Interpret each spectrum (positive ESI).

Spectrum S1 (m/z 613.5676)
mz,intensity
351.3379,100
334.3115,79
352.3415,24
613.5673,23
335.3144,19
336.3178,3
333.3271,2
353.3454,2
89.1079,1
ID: Ion C40H73N2O2+, likely [M+H]+ of C40H72N2O2; structure open. Eluted at 666 s.

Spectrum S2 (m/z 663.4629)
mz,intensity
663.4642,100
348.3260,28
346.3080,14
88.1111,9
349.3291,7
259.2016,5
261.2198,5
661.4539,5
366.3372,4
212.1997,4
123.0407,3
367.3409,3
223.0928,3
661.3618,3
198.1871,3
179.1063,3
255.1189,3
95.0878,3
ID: No formula scored well. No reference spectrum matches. Eluted at 719 s.

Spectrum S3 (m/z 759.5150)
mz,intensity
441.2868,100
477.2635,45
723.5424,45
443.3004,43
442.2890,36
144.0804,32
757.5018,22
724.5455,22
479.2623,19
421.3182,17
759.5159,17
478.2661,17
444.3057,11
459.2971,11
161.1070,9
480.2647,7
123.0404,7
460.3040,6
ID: Small ions: 161.1070 C10H13N2+, 144.0804 C10H10N+. No formula scored well. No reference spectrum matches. Eluted at 678 s.

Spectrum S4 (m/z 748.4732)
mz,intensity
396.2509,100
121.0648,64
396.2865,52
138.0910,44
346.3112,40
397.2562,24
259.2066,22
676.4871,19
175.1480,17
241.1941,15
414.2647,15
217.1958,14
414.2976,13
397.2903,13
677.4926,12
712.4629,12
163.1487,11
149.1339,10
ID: Small ions: 138.0910 C8H12NO+, 121.0648 C8H9O+. No formula scored well. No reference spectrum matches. Eluted at 652 s.

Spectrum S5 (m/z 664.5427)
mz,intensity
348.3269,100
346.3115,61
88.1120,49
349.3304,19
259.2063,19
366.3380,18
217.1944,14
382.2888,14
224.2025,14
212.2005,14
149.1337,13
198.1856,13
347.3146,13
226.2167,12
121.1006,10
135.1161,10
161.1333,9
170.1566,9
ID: Small ions: 135.1161 C10H15+, 121.1006 C9H13+, 88.1120 C5H14N+. No formula scored well. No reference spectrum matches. Eluted at 724 s.

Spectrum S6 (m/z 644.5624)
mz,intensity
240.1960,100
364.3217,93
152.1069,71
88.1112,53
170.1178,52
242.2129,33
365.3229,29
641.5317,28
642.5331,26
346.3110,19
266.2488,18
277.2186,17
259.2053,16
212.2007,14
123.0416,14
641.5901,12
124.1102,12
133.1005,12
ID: Ion formula probably C41H74NO4+. (p = 0.78). Eluted at 667 s.
Assigned peaks: m/z 133.1005 C10H13+ | m/z 152.1069 C9H14NO+ | m/z 170.1178 C9H16NO2+ | m/z 212.2007 C13H26NO+ | m/z 240.1960 C14H26NO2+ | m/z 259.2053 C18H27O+ | m/z 346.3110 C23H40NO+ | m/z 364.3217 C23H42NO2+

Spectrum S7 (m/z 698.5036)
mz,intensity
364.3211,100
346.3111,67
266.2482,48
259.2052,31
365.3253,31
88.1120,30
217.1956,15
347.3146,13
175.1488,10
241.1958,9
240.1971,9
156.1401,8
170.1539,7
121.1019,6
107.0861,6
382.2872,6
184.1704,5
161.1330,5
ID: Small ions: 170.1539 C10H20NO+, 161.1330 C12H17+, 88.1120 C5H14N+. No formula scored well. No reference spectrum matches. Eluted at 683 s.

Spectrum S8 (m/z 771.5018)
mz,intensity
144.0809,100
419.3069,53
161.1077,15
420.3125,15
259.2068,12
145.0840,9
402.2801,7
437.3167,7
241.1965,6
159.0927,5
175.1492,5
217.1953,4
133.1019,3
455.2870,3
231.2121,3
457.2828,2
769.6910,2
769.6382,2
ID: Small ions: 161.1077 C10H13N2+, 144.0809 C10H10N+. No formula scored well. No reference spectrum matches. Eluted at 671 s.

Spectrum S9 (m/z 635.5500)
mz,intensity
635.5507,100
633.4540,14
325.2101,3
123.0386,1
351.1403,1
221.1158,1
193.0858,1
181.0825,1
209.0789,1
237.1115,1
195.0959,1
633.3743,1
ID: Ion formula C40H72N2NaO2+; adduct and structure open. This ion alone may not settle the call. Eluted at 663 s.

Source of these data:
Mass spectrometer: maXis
Method: LC-MS/MS positive mode, maXis Q-ToF
Material: synthetic N-acyl amide mixture from C18:2 fatty acid
Run type: standard
Data set: Synthetic mixtures of acyl amides
Keywords: acyl amides, lipid
